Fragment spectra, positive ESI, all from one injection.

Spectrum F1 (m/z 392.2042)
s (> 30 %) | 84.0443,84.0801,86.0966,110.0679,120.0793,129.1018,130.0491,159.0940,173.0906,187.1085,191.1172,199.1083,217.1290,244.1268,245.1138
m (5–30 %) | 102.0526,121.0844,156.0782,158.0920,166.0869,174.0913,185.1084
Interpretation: Low-mass fragments fit 130.0491 C5H8NO3+, 86.0966 C5H12N+, 84.0801 C5H10N+, 84.0443 C4H6NO+. Possible markers: 86.0966 (leucine or isoleucine immonium), 84.0801 (lysine or pipecolate immonium), 84.0443 (glutamate or glutamine fragment). No formula scored well. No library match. tR 2.0 min.

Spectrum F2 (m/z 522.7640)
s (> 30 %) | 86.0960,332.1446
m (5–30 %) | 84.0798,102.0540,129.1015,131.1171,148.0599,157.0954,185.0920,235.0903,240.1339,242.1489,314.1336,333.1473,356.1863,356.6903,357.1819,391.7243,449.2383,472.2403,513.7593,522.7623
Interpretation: Low-mass fragments fit 102.0540 C4H8NO2+, 86.0960 C5H12N+, 84.0798 C5H10N+. Possible markers: 86.0960 (leucine or isoleucine immonium), 84.0798 (lysine or pipecolate immonium). No formula scored well. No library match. tR 2.0 min.

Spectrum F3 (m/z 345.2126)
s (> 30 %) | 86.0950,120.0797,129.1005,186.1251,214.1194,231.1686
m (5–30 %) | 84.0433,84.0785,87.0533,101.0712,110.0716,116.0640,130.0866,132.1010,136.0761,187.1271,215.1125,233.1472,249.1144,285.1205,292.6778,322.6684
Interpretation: Best ion formula, uncertain: C15H29N4O5+. Confidence 0.61. tR 2.0 min.
Assigned peaks: 233.1472: C10H21N2O4+ (C5H8N2O lost); 231.1686: C11H23N2O3+ (C4H6N2O2 lost); 215.1125: C8H15N4O3+ (C7H14O2 lost); 136.0761: C8H10NO+; 132.1010: C6H14NO2+; 130.0866: C6H12NO2+; 110.0716: C5H8N3+; 101.0712: C4H9N2O+; 86.0950: C5H12N+; 84.0433: C4H6NO+

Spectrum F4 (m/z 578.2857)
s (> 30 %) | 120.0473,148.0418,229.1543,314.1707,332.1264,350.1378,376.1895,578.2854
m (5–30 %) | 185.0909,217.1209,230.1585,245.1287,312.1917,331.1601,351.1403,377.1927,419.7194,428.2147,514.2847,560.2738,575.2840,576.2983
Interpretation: C24H44N5O9S+; most likely C24H43N5O9S as [M+H]+. No structure assigned. Confidence 0.84. tR 2.0 min.
Assigned peaks: 578.2854: C24H44N5O9S+ (precursor); 560.2738: C24H42N5O8S+ (H2O lost); 376.1895: C16H30N3O5S+; 332.1264: C13H22N3O5S+; 331.1601: C13H23N4O6+; 314.1707: C14H24N3O5+; 245.1287: C14H17N2O2+; 229.1543: C11H21N2O3+; 217.1209: C14H17O2+; 185.0909: C8H13N2O3+; 148.0418: C5H10NO2S+; 120.0473: C4H10NOS+
Ranked candidates for C24H43N5O9S [M+H]+: 0.07 CC(C)CC(NC(=O)C1CCCN1C(=O)C(CCS(C)=O)NC(=O)C(NC(=O)C(N)C(C)O)C(C)O)C(=O)O (in silico); 0.03 CCC(C)C(NC(=O)C1CCCN1C(=O)C(CCS(C)=O)NC(=O)C(NC(=O)C(N)C(C)O)C(C)O)C(=O)O (in silico); 0.90 something else

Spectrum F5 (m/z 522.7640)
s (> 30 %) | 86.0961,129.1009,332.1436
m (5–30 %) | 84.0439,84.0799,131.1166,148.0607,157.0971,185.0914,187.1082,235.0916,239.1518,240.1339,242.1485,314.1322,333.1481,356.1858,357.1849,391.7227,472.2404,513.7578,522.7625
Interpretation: Low-mass fragments fit 86.0961 C5H12N+, 84.0799 C5H10N+, 84.0439 C4H6NO+. Possible markers: 86.0961 (leucine or isoleucine immonium), 84.0799 (lysine or pipecolate immonium). No formula scored well. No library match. tR 2.0 min.

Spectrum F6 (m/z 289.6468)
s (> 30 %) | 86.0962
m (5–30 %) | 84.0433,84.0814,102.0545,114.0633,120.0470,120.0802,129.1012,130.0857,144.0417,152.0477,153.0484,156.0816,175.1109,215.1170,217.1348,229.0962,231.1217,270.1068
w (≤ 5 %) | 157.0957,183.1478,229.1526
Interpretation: Low-mass fragments fit 86.0962 C5H12N+, 84.0814 C5H10N+, 84.0433 C4H6NO+. Possible markers: 86.0962 (leucine or isoleucine immonium), 84.0433 (glutamate or glutamine fragment). No formula scored well. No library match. tR 2.0 min.

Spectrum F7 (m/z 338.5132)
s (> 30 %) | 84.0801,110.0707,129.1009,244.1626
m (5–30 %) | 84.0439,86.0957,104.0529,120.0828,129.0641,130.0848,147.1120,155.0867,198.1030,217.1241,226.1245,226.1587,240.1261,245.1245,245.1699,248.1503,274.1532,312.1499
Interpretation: Low-mass fragments fit 86.0957 C5H12N+, 84.0801 C5H10N+, 84.0439 C4H6NO+. Possible markers: 86.0957 (leucine or isoleucine immonium), 84.0801 (lysine or pipecolate immonium). No formula scored well. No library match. tR 2.0 min.

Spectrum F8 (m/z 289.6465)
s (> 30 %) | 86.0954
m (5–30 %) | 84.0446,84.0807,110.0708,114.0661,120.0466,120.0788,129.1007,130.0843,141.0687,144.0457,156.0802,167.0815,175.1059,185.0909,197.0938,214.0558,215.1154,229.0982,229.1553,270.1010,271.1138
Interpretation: Low-mass fragments fit 86.0954 C5H12N+, 84.0807 C5H10N+, 84.0446 C4H6NO+. Possible markers: 86.0954 (leucine or isoleucine immonium), 84.0807 (lysine or pipecolate immonium), 84.0446 (glutamate or glutamine fragment). No formula scored well. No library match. tR 2.0 min.

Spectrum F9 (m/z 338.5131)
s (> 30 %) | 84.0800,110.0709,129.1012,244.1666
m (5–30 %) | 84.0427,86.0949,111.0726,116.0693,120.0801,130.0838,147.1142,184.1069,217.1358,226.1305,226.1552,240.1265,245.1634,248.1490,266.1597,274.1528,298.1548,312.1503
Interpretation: Low-mass fragments fit 116.0693 C5H10NO2+, 84.0800 C5H10N+. Possible markers: 84.0800 (lysine or pipecolate immonium). No formula scored well. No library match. tR 2.0 min.

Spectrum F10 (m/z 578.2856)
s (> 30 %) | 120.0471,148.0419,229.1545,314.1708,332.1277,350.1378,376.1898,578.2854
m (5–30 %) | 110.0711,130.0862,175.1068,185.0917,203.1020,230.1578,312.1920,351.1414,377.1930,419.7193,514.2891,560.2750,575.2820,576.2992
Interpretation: C24H44N5O9S+; most likely C24H43N5O9S as [M+H]+. No structure assigned. Confidence 0.84. tR 2.0 min.
Assigned peaks: 578.2854: C24H44N5O9S+ (precursor); 560.2750: C24H42N5O8S+ (H2O lost); 314.1708: C14H24N3O5+; 229.1545: C11H21N2O3+; 203.1020: C8H15N2O4+; 185.0917: C8H13N2O3+; 175.1068: C7H15N2O3+; 148.0419: C5H10NO2S+; 130.0862: C6H12NO2+; 120.0471: C4H10NOS+; 110.0711: C5H8N3+
Ranked candidates for C24H43N5O9S [M+H]+: 0.07 CC(C)CC(NC(=O)C1CCCN1C(=O)C(CCS(C)=O)NC(=O)C(NC(=O)C(N)C(C)O)C(C)O)C(=O)O (in silico); 0.03 CCC(C)C(NC(=O)C1CCCN1C(=O)C(CCS(C)=O)NC(=O)C(NC(=O)C(N)C(C)O)C(C)O)C(=O)O (in silico); 0.90 something else

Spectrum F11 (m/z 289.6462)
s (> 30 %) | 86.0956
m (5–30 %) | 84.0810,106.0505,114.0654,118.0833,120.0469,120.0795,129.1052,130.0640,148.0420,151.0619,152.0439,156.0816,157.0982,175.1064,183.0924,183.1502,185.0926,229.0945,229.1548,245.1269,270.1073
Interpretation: Low-mass fragments fit 86.0956 C5H12N+, 84.0810 C5H10N+. Possible markers: 86.0956 (leucine or isoleucine immonium). No formula scored well. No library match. tR 2.0 min.

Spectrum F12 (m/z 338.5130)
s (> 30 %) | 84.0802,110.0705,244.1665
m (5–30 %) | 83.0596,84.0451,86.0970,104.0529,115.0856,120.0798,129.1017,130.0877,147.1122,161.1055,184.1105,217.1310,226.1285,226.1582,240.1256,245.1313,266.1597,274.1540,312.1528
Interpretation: Low-mass fragments fit 115.0856 C5H11N2O+, 86.0970 C5H12N+, 84.0802 C5H10N+, 84.0451 C4H6NO+, 83.0596 C4H7N2+. Possible markers: 84.0802 (lysine or pipecolate immonium). No formula scored well. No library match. tR 2.0 min.

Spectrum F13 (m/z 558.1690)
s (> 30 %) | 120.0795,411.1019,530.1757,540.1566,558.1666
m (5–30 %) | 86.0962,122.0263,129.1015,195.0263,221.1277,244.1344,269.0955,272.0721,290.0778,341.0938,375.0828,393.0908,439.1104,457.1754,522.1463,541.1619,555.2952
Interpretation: C22H32N5O8S2+; most likely C22H31N5O8S2 as [M+H]+. No structure assigned. Confidence 0.82. tR 2.0 min.
Assigned peaks: 558.1666: C22H32N5O8S2+ (precursor); 540.1566: C22H30N5O7S2+ (H2O lost); 522.1463: C22H28N5O6S2+ (2 H2O lost); 439.1104: C18H23N4O5S2+ (C4H9NO3 lost); 411.1019: C18H23N2O5S2+ (C4H9N3O3 lost); 244.1344: C12H22NO2S+; 221.1277: C12H17N2O2+; 195.0263: C13H7S+; 129.1015: C6H13N2O+; 122.0263: C3H8NO2S+; 86.0962: C5H12N+

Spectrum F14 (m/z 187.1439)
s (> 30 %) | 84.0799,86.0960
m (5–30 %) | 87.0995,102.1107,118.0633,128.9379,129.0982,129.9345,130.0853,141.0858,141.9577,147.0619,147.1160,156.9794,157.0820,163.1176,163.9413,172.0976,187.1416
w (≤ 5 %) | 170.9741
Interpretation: C9H19N2O2+; most likely C9H18N2O2 as [M+H]+. No structure assigned. This scan alone may not settle the call. Confidence 0.79. tR 2.0 min.
Assigned peaks: 187.1416: C9H19N2O2+ (precursor); 130.0853: C6H12NO2+ (C3H7N lost); 86.0960: C5H12N+ (C4H7NO2 lost); 84.0799: C5H10N+ (C4H9NO2 lost)

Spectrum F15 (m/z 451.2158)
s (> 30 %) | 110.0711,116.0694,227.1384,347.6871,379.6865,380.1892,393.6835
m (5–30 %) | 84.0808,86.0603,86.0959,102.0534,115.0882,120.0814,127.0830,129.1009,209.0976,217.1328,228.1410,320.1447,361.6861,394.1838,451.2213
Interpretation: Low-mass fragments fit 116.0694 C5H10NO2+, 86.0959 C5H12N+, 86.0603 C4H8NO+, 84.0808 C5H10N+. No formula scored well. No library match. tR 2.0 min.

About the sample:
Organism listed for the study: Homo sapiens
Acquired on: maXis
This injection: medium: reinforced clostridial medium; extract: SPE, 100% methanol elution; material: culture supernatant; strain: Streptococcus parasanguinis F0449; method: C18 reverse phase, positive ESI, maXis Impact HD; setting: aerobic
Dataset: HMP cultures full set
Keywords: bacteria, cultures, gut
